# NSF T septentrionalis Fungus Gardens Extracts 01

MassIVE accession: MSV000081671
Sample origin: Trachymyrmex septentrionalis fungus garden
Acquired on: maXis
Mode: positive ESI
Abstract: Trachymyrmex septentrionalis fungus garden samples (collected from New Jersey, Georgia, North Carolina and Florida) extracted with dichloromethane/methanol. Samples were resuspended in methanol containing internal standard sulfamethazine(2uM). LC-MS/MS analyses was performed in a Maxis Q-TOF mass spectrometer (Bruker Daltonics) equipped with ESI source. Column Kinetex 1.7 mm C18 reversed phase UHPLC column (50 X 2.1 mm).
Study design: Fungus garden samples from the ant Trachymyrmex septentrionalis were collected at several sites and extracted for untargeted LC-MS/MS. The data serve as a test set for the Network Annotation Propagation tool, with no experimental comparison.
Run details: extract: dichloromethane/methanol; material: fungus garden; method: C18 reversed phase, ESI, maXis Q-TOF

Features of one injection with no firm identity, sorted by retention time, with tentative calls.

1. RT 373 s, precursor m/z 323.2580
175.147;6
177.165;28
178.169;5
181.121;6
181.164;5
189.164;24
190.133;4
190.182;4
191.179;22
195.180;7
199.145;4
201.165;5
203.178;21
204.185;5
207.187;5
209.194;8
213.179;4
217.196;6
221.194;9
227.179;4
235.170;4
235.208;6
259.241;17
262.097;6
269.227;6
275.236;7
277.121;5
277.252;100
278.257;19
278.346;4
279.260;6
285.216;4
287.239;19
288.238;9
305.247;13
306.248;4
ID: Ion formula probably C20H35O3+. This scan alone may not settle the call.
Peaks:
189.164 = C14H21+
191.179 = C14H23+
227.179 = C17H23+ (loss of C3H12O3)
235.170 = C15H23O2+ (loss of C5H12O)
259.241 = C19H31+ (loss of CH2O2 + H2O)
269.227 = C20H29+ (loss of 3 H2O)
275.236 = C19H31O+ (loss of CH4O2)
277.252 = C19H33O+ (loss of CH2O2)
305.247 = C20H33O2+ (loss of H2O)
Candidates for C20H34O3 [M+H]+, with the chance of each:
CC(CCO)CCC1(C)C(C)CC=C2C1CCCC2(C)C(=O)O, p=0.09
CC1=CCC2C(C)(C)CCCC2(C(=O)O)C1CCC(C)CCO, p=0.03
none of these, p=0.88

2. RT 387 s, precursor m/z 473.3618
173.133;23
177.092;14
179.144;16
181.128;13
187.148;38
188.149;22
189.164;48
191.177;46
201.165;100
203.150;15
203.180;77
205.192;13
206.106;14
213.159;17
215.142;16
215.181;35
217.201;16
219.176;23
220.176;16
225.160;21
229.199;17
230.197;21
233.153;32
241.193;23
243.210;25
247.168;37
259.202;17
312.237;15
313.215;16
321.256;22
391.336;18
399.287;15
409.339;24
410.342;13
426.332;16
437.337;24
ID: Ion C30H49O4+, likely [M+H]+ of C30H48O4; structure open.

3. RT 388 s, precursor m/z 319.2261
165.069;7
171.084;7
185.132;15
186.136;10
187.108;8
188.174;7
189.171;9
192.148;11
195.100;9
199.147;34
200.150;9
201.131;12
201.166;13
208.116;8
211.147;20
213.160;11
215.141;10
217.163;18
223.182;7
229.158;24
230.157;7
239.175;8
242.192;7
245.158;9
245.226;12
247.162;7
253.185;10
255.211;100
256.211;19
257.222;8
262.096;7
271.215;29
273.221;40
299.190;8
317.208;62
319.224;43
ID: Ion C20H31O3+, likely [M+H]+ of C20H30O3; structure open.
Peaks:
165.069 = C13H9+
185.132 = C14H17+
199.147 = C15H19+
229.158 = C16H21O+ (loss of C4H10O2)
245.226 = C18H29+ (loss of C2H2O3)
255.211 = C19H27+ (loss of CH2O2 + H2O)
273.221 = C19H29O+ (loss of CH2O2)
319.224 = precursor

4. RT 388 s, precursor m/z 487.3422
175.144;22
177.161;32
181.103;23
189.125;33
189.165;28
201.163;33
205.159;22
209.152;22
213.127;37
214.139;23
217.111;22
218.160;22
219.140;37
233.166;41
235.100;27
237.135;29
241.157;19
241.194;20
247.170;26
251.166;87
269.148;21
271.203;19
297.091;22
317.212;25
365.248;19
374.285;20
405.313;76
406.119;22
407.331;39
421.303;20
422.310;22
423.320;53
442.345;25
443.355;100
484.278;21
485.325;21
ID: Ion formula probably C30H47O5+. Much of the strong signal is not assigned to this ion.

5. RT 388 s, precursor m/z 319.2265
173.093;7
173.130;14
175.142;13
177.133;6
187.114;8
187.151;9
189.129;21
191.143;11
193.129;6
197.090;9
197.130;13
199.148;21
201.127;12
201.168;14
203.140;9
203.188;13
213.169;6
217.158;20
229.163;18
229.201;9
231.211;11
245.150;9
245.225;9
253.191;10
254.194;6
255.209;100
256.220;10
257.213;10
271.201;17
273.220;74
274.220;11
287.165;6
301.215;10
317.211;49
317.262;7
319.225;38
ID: Ion C20H31O3+, likely [M+H]+ of C20H30O3; structure open.

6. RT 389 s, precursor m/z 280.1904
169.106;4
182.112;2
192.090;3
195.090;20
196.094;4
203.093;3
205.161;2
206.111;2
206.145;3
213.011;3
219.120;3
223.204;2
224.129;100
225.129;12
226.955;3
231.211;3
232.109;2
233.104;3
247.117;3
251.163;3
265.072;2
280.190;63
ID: Ion formula probably C16H26NO3+. This scan alone may not settle the call.

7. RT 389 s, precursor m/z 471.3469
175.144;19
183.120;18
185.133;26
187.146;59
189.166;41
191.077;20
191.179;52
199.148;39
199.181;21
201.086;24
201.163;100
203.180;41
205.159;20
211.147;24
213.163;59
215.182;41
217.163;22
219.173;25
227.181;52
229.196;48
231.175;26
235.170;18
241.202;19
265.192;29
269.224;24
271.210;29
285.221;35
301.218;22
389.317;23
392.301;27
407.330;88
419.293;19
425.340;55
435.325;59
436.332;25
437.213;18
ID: Composition C30H47O4+; not identified further.

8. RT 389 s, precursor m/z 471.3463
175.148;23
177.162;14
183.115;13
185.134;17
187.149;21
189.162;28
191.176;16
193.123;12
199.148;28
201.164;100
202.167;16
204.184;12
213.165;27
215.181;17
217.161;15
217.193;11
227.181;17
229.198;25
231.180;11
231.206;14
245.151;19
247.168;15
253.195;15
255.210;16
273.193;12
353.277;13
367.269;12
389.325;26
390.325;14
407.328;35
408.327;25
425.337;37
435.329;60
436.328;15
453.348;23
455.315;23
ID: Composition C30H47O4+; not identified further.

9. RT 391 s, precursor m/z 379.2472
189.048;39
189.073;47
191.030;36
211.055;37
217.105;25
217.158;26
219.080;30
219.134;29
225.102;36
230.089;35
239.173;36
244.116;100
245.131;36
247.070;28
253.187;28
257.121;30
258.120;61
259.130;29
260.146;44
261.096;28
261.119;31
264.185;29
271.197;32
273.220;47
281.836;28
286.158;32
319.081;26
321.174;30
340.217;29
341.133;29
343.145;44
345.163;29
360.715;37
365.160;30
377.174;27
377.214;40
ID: Ion formula probably C22H35O5+. Much of the strong signal is not assigned to this ion.

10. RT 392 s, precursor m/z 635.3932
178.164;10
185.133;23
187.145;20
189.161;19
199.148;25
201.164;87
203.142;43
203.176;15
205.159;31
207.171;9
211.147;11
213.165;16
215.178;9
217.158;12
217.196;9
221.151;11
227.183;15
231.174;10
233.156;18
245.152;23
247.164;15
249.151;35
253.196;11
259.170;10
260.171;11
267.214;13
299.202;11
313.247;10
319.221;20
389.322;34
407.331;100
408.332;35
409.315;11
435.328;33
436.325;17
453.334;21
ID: Ion C39H55O7+, likely [M+H]+ of C39H54O7; structure open.
Peaks:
185.133 = C14H17+
199.148 = C15H19+
201.164 = C15H21+
203.142 = C14H19O+
205.159 = C14H21O+
211.147 = C16H19+
217.158 = C15H21O+
231.174 = C16H23O+
259.170 = C17H23O2+
407.331 = C29H43O+
409.315 = C21H45O7+
453.334 = C30H45O3+
Candidates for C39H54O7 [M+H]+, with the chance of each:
3-O-trans-p-coumaroyltormentic acid, CC1CCC2(C(=O)O)CCC3(C)C(=CCC4C5(C)CC(O)C(OC(=O)C=Cc6ccc(O)cc6)C(C)(C)C5CCC43C)C2C1(C)O, p=0.16
3-O-Coumaroylarjunolic acid, CC1(C)CCC2(C(=O)O)CCC3(C)C(=CCC4C5(C)CC(O)C(OC(=O)C=Cc6ccc(O)cc6)C(C)(CO)C5CCC43C)C2C1, p=0.06
none of these, p=0.78

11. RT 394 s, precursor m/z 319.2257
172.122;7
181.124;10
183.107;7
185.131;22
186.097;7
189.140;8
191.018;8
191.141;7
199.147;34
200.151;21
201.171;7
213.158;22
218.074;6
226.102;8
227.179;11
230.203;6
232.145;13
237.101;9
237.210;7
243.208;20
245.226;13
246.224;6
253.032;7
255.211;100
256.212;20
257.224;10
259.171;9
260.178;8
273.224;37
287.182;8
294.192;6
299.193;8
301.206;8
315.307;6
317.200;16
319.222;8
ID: Ion C20H31O3+, likely [M+H]+ of C20H30O3; structure open.
Peaks:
199.147 = C15H19+
227.179 = C17H23+ (loss of C3H8O3)
232.145 = C15H20O2+•
245.226 = C18H29+ (loss of C2H2O3)
255.211 = C19H27+ (loss of CH2O2 + H2O)

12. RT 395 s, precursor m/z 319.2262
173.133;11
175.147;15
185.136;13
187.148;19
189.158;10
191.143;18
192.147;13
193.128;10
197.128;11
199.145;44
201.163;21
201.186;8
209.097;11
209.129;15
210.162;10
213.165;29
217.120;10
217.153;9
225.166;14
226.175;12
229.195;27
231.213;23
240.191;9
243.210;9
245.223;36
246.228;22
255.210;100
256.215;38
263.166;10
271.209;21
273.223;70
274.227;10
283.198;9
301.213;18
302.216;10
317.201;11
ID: Composition C20H31O3+; not identified further.

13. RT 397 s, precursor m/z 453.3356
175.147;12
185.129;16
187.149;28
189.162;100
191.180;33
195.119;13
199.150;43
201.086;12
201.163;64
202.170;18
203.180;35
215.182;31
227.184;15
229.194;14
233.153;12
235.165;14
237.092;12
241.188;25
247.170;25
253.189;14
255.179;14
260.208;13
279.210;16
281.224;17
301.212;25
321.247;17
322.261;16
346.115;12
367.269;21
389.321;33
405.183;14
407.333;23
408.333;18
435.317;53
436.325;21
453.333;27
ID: Composition C30H45O3+; not identified further. Much of the strong signal is not assigned to this ion.

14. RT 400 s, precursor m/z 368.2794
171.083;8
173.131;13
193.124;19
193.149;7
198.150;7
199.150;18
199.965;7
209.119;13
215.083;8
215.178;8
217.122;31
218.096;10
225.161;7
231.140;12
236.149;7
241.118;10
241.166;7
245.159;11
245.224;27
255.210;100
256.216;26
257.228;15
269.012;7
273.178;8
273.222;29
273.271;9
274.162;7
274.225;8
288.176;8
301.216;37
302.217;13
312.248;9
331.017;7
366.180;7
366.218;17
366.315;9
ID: Composition C21H38NO4+; not identified further.

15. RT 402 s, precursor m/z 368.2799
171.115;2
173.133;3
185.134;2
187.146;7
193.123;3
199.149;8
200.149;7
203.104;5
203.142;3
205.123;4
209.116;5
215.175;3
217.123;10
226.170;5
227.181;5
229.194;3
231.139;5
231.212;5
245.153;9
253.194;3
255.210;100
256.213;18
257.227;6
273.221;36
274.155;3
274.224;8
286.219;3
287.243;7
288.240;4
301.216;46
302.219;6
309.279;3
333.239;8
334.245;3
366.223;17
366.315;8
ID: Composition C21H38NO4+; not identified further. This scan alone may not settle the call.
Peaks:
199.149 = C15H19+
209.116 = C12H17O3+
255.210 = C19H27+
257.227 = C19H29+
273.221 = C19H29O+ (loss of C2H9NO3)
301.216 = C20H29O2+ (loss of CH9NO2)
